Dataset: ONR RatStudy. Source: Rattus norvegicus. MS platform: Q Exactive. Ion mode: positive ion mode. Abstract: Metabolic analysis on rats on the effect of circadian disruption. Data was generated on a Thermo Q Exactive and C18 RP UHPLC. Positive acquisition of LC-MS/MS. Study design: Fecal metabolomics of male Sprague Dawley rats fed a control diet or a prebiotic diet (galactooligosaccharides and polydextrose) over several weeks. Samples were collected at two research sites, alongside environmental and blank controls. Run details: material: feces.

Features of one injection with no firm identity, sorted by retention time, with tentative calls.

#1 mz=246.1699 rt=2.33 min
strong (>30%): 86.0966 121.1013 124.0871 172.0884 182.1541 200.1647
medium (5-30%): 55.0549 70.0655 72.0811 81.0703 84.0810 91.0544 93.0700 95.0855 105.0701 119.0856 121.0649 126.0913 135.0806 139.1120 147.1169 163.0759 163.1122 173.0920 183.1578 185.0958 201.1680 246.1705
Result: The ion is C12H24NO4+. Likely class: Carboxylic acids and derivatives. Estimated probability 1.00.
Fragment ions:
55.0549 = C4H7+ (C8H17NO4 lost)
70.0655 = C4H8N+ (C8H16O4 lost)
72.0811 = C4H10N+ (C8H14O4 lost)
81.0703 = C6H9+ (C6H15NO4 lost)
84.0810 = C5H10N+ (C7H14O4 lost)
86.0966 = C5H12N+ (C7H12O4 lost)
91.0544 = C7H7+ (C5H17NO4 lost)
93.0700 = C7H9+ (C5H15NO4 lost)
95.0855 = C7H11+ (C5H13NO4 lost)
105.0701 = C8H9+ (C4H15NO4 lost)
119.0856 = C9H11+ (C3H13NO4 lost)
121.0649 = C8H9O+ (C4H15NO3 lost)
121.1013 = C9H13+ (C3H11NO4 lost)
135.0806 = C9H11O+ (C3H13NO3 lost)
139.1120 = C9H15O+ (C3H9NO3 lost)
147.1169 = C11H15+ (CH9NO4 lost)
163.1122 = C11H15O+ (CH9NO3 lost)
182.1541 = C11H20NO+ (CH2O2 + H2O lost)
200.1647 = C11H22NO2+ (CH2O2 lost)
246.1705 = C12H24NO4+ precursor

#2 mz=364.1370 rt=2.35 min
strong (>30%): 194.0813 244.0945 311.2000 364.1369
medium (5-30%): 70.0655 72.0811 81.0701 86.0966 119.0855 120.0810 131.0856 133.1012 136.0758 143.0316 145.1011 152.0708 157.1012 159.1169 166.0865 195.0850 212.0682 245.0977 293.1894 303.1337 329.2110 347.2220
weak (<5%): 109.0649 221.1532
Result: Best ion formula, uncertain: C16H23NNaO7+. Estimated probability 0.53.
Fragment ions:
70.0655 = C4H8N+
72.0811 = C4H10N+
81.0701 = C6H9+
86.0966 = C5H12N+
109.0649 = C7H9O+
119.0855 = C9H11+
120.0810 = C8H10N+
131.0856 = C10H11+
133.1012 = C10H13+
136.0758 = C8H10NO+
143.0316 = C4H8NaO4+
145.1011 = C11H13+
152.0708 = C8H10NO2+
157.1012 = C12H13+
159.1169 = C12H15+
166.0865 = C9H12NO2+ (C7H11NaO5 lost)
194.0813 = C10H12NO3+ (C6H11NaO4 lost)
212.0682 = C11H11NNaO2+ (C5H12O5 lost)
221.1532 = C14H21O2+ (C2H2NNaO5 lost)
244.0945 = C12H15NNaO3+ (C4H8O4 lost)
364.1369 = C16H23NNaO7+ precursor

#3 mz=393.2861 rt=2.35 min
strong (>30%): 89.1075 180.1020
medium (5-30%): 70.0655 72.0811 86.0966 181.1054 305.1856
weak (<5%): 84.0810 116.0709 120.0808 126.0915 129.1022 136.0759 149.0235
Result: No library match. Ranked ion formulas (unconfirmed): C21H37N4O3+ (score 0.24, explains 85%). Small ions: 89.1075 C4H13N2+, 86.0966 C5H12N+, 72.0811 C4H10N+, 70.0655 C4H8N+. Often a marker: 86.0966 (leucine or isoleucine immonium); isomers are possible.

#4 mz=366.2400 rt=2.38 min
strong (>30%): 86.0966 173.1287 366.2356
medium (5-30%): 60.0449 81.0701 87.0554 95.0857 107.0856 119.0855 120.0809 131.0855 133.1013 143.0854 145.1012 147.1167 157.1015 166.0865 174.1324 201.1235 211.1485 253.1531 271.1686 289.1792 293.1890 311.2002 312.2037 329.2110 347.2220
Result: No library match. No formula scored well. Small ions: 157.1015 C12H13+, 147.1167 C11H15+, 145.1012 C11H13+, 143.0854 C11H11+, 133.1013 C10H13+, 131.0855 C10H11+, 120.0809 C8H10N+, 119.0855 C9H11+, 107.0856 C8H11+, 95.0857 C7H11+, 87.0554 C3H7N2O+, 86.0966 C5H12N+, 81.0701 C6H9+, 60.0449 C2H6NO+. Often a marker: 120.0809 (phenylalanine immonium), 86.0966 (leucine or isoleucine immonium); isomers are possible.

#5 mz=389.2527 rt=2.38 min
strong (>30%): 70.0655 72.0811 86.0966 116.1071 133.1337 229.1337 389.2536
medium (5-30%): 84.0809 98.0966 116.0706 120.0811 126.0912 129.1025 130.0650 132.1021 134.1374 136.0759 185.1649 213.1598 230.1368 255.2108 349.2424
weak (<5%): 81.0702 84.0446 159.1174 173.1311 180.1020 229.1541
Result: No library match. No formula scored well. Small ions: 133.1337 C6H17N2O+, 130.0650 C9H8N+, 120.0811 C8H10N+, 116.0706 C5H10NO2+, 98.0966 C6H12N+, 86.0966 C5H12N+, 84.0809 C5H10N+, 72.0811 C4H10N+, 70.0655 C4H8N+. Often a marker: 120.0811 (phenylalanine immonium), 86.0966 (leucine or isoleucine immonium), 84.0809 (lysine or pipecolate immonium); isomers are possible.

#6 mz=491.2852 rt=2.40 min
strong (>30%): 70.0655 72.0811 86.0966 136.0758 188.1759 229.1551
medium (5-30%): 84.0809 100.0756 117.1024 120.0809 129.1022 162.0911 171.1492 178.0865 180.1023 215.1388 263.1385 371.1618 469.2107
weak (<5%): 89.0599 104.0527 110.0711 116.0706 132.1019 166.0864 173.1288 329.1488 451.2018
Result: Best ion formula, uncertain: C25H39N4O6+. A better scan would help confirm this. Estimated probability 0.71.
Fragment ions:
70.0655 = C4H8N+
72.0811 = C4H10N+
84.0809 = C5H10N+
86.0966 = C5H12N+
100.0756 = C5H10NO+
110.0711 = C5H8N3+
116.0706 = C5H10NO2+
117.1024 = C5H13N2O+
120.0809 = C8H10N+
129.1022 = C6H13N2O+
132.1019 = C6H14NO2+
136.0758 = C8H10NO+
162.0911 = C10H12NO+
171.1492 = C9H19N2O+
178.0865 = C10H12NO2+
180.1023 = C10H14NO2+
188.1759 = C9H22N3O+
215.1388 = C10H19N2O3+
229.1551 = C11H21N2O3+
263.1385 = C14H19N2O3+

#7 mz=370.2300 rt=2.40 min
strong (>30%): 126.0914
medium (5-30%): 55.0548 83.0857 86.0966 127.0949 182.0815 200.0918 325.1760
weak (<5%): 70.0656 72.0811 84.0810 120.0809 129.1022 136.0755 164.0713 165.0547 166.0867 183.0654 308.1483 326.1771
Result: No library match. No formula scored well. Small ions: 86.0966 C5H12N+, 83.0857 C6H11+, 55.0548 C4H7+.

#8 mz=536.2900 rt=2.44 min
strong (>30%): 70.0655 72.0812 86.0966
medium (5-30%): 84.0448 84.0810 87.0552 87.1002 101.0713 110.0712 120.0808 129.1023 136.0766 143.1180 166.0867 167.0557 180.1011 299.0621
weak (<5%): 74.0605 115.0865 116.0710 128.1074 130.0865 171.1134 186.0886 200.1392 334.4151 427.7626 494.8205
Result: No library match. No formula scored well. Small ions: 136.0766 C8H10NO+, 120.0808 C8H10N+, 101.0713 C4H9N2O+, 87.0552 C3H7N2O+, 86.0966 C5H12N+, 84.0810 C5H10N+, 84.0448 C4H6NO+, 72.0812 C4H10N+, 70.0655 C4H8N+. Often a marker: 136.0766 (tyrosine immonium), 120.0808 (phenylalanine immonium), 86.0966 (leucine or isoleucine immonium); isomers are possible.

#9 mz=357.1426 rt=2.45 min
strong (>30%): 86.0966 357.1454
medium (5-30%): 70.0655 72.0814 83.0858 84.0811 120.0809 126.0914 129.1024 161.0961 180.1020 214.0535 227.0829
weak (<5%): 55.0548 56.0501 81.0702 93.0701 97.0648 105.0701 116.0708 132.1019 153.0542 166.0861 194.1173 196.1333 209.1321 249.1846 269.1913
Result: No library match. Ranked ion formulas (unconfirmed): C19H21N2O5+ (score 0.14, explains 88%). Small ions: 120.0809 C8H10N+, 116.0708 C5H10NO2+, 105.0701 C8H9+, 93.0701 C7H9+, 86.0966 C5H12N+, 84.0811 C5H10N+, 83.0858 C6H11+, 81.0702 C6H9+, 72.0814 C4H10N+, 70.0655 C4H8N+, 56.0501 C3H6N+, 55.0548 C4H7+. Often a marker: 120.0809 (phenylalanine immonium), 86.0966 (leucine or isoleucine immonium), 84.0811 (lysine or pipecolate immonium); isomers are possible.

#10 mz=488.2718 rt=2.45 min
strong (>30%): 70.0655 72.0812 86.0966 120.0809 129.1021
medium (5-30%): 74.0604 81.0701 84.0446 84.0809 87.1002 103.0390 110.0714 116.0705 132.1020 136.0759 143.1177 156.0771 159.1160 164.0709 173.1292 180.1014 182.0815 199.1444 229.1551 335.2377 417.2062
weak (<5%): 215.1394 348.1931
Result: Best ion formula, uncertain: C21H38N5O8+. A better scan would help confirm this. Estimated probability 0.51.
Fragment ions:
70.0655 = C4H8N+
72.0812 = C4H10N+
74.0604 = C3H8NO+
81.0701 = C6H9+
84.0446 = C4H6NO+
84.0809 = C5H10N+
86.0966 = C5H12N+
103.0390 = C4H7O3+
110.0714 = C5H8N3+
116.0705 = C5H10NO2+
120.0809 = C8H10N+
129.1021 = C6H13N2O+
132.1020 = C6H14NO2+
136.0759 = C8H10NO+
143.1177 = C7H15N2O+
156.0771 = C6H10N3O2+
159.1160 = C12H15+
164.0709 = C9H10NO2+
173.1292 = C8H17N2O2+
180.1014 = C10H14NO2+
182.0815 = C9H12NO3+
199.1444 = C10H19N2O2+
215.1394 = C10H19N2O3+
229.1551 = C11H21N2O3+
348.1931 = C18H26N3O4+ (C3H12N2O4 lost)

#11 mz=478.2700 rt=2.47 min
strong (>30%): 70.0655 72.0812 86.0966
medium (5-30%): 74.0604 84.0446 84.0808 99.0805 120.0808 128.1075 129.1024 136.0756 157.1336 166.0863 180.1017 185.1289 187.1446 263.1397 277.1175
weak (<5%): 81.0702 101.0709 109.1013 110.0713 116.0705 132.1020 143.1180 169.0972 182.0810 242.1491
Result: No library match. Ranked ion formulas (unconfirmed): C28H36N3O4+ (score 0.11, explains 100%). Small ions: 128.1075 C7H14NO+, 120.0808 C8H10N+, 86.0966 C5H12N+, 84.0808 C5H10N+, 84.0446 C4H6NO+, 74.0604 C3H8NO+, 72.0812 C4H10N+, 70.0655 C4H8N+. Often a marker: 120.0808 (phenylalanine immonium), 86.0966 (leucine or isoleucine immonium), 70.0655 (proline immonium); isomers are possible.

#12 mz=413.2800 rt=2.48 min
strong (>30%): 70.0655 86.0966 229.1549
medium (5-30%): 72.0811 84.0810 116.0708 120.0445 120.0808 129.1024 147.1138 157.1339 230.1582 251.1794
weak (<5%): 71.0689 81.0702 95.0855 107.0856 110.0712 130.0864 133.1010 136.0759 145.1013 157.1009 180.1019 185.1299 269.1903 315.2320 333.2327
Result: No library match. Ranked ion formulas (unconfirmed): C25H37N2O3+ (score 0.37, explains 89%). Small ions: 157.1339 C8H17N2O+, 120.0808 C8H10N+, 116.0708 C5H10NO2+, 86.0966 C5H12N+, 84.0810 C5H10N+, 72.0811 C4H10N+, 70.0655 C4H8N+. Often a marker: 120.0808 (phenylalanine immonium), 86.0966 (leucine or isoleucine immonium), 70.0655 (proline immonium); isomers are possible.

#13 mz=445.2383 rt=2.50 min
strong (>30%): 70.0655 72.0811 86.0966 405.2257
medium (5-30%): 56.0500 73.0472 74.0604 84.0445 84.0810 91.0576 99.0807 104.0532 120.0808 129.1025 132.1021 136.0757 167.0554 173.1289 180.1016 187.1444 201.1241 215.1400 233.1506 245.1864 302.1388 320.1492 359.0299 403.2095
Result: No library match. No formula scored well. Small ions: 120.0808 C8H10N+, 99.0807 C6H11O+, 86.0966 C5H12N+, 84.0810 C5H10N+, 84.0445 C4H6NO+, 74.0604 C3H8NO+, 72.0811 C4H10N+, 70.0655 C4H8N+, 56.0500 C3H6N+. Often a marker: 86.0966 (leucine or isoleucine immonium), 84.0810 (lysine or pipecolate immonium), 70.0655 (proline immonium); isomers are possible.

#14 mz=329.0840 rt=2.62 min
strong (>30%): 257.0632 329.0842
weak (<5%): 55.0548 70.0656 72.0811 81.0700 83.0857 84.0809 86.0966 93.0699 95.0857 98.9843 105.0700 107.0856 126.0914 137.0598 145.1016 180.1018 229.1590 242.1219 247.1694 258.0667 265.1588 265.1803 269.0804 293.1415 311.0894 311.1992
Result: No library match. No formula scored well. Small ions: 86.0966 C5H12N+, 84.0809 C5H10N+, 83.0857 C6H11+, 70.0656 C4H8N+.

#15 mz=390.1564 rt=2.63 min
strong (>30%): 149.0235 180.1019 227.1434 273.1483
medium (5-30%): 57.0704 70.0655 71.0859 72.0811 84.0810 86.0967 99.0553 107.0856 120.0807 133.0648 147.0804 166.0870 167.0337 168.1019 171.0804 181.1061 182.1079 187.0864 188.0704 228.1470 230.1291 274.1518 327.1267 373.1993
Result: Best ion formula, uncertain: C17H28NO7S+. Estimated probability 0.70.
Fragment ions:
57.0704 = C4H9+
71.0859 = C5H11+
107.0856 = C8H11+
133.0648 = C9H9O+
147.0804 = C10H11O+
149.0235 = C8H5O3+
166.0870 = C9H12NO2+
167.0337 = C8H7O4+
168.1019 = C9H14NO2+
171.0804 = C12H11O+
180.1019 = C10H14NO2+
188.0704 = C11H10NO2+
227.1434 = C16H19O+ (CH9NO6S lost)
327.1267 = C16H23O5S+ (CH5NO2 lost)

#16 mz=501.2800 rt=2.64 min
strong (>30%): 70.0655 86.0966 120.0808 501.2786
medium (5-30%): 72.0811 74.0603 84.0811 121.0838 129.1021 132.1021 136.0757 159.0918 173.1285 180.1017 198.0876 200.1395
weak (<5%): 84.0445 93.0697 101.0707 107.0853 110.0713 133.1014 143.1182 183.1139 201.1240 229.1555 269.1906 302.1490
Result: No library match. No formula scored well. Small ions: 159.0918 C10H11N2+, 120.0808 C8H10N+, 86.0966 C5H12N+, 84.0811 C5H10N+, 74.0603 C3H8NO+, 72.0811 C4H10N+, 70.0655 C4H8N+. Often a marker: 120.0808 (phenylalanine immonium), 86.0966 (leucine or isoleucine immonium), 70.0655 (proline immonium); isomers are possible.

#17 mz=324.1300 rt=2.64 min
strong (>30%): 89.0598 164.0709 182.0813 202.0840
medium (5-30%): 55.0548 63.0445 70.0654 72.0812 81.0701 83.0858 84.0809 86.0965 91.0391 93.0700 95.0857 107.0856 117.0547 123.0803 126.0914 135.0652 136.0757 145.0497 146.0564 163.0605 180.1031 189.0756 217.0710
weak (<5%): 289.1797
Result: Best ion formula, uncertain: C13H18N5O5+. This spectrum alone may not be enough to confirm it. Estimated probability 0.74.
Fragment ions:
55.0548 = C4H7+
63.0445 = C2H7O2+
70.0654 = C4H8N+
72.0812 = C4H10N+
81.0701 = C6H9+
83.0858 = C6H11+
84.0809 = C5H10N+
86.0965 = C5H12N+
89.0598 = C4H9O2+
91.0391 = C3H7O3+
93.0700 = C7H9+
95.0857 = C7H11+
107.0856 = C8H11+
117.0547 = C5H9O3+
123.0803 = C8H11O+
126.0914 = C7H12NO+ (C6H6N4O4 lost)
135.0652 = C5H11O4+ (C8H7N5O lost)
136.0757 = C8H10NO+ (C5H8N4O4 lost)
145.0497 = C6H9O4+ (C7H9N5O lost)
146.0564 = C4H8N3O3+ (C9H10N2O2 lost)
163.0605 = C6H11O5+ (C7H7N5 lost)
164.0709 = C9H10NO2+ (C4H8N4O3 lost)
180.1031 = C10H14NO2+ (C3H4N4O3 lost)
182.0813 = C9H12NO3+ (C4H6N4O2 lost)
189.0756 = C8H13O5+ (C5H5N5 lost)
217.0710 = C10H9N4O2+ (C3H9NO3 lost)

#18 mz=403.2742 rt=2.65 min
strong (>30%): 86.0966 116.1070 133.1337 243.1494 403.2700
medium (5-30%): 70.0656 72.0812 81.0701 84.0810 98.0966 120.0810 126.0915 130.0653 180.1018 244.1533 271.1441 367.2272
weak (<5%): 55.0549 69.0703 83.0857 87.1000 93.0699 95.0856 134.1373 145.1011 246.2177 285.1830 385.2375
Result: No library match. Ranked ion formulas (unconfirmed): C27H35N2O+ (score 0.36, explains 82%). Small ions: 133.1337 C6H17N2O+, 130.0653 C9H8N+, 120.0810 C8H10N+, 98.0966 C6H12N+, 86.0966 C5H12N+, 84.0810 C5H10N+, 81.0701 C6H9+, 72.0812 C4H10N+, 70.0656 C4H8N+. Often a marker: 130.0653 (indole methylene), 86.0966 (leucine or isoleucine immonium); isomers are possible.

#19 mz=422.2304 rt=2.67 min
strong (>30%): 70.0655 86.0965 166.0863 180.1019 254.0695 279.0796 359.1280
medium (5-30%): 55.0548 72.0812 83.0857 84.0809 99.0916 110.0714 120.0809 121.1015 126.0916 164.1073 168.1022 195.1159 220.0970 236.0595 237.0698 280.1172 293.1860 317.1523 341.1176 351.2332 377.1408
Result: Ion C21H32N3O6+, likely [M+H]+ of C21H31N3O6; structure open. A better scan would help confirm this. Estimated probability 0.73.
Fragment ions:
55.0548 = C4H7+
70.0655 = C4H8N+
72.0812 = C4H10N+
83.0857 = C6H11+
84.0809 = C5H10N+
86.0965 = C5H12N+
99.0916 = C5H11N2+
110.0714 = C5H8N3+
120.0809 = C8H10N+
121.1015 = C9H13+
126.0916 = C7H12NO+
164.1073 = C10H14NO+
166.0863 = C9H12NO2+
168.1022 = C9H14NO2+
180.1019 = C10H14NO2+
195.1159 = C15H15+
220.0970 = C12H14NO3+
280.1172 = C14H18NO5+ (C7H14N2O lost)
293.1860 = C16H25N2O3+ (C5H7NO3 lost)
